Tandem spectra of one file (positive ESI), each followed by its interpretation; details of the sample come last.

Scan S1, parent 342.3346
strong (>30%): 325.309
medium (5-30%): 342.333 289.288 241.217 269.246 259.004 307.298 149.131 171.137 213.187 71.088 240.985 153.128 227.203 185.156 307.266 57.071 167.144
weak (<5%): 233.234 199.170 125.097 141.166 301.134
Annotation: Tentative composition C21H44NO2+. Retention time: 245 s.
Peak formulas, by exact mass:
  57.071 C4H9+
  153.128 C10H17O+
  167.144 C11H19O+
  199.170 C12H23O2+
  241.217 C15H29O2+
  269.246 C17H33O2+
  289.288 C21H37+
  325.309 C21H41O2+

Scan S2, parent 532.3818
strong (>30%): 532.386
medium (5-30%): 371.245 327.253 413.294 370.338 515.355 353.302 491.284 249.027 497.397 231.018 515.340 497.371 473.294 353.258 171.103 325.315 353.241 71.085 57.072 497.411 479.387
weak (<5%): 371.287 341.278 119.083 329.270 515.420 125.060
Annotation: Neutral losses: NH3 to 515.355. Small ions: 71.085 C5H11+. No formula scored well. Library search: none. Retention time: 246 s.

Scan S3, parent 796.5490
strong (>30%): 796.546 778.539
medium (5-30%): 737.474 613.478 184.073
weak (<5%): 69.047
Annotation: Tentative composition C44H79NO9P+. Retention time: 257 s.
Peak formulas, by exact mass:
  184.073 C5H15NO4P+
  737.474 C41H70O9P+
  778.539 C44H77NO8P+
  796.546 precursor

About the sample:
Run type: pooled QC
Method: positive mode
Data set: Metabolomics Workbench ST000699 - GNPS - Human vitreous amino acid & lipid analysis
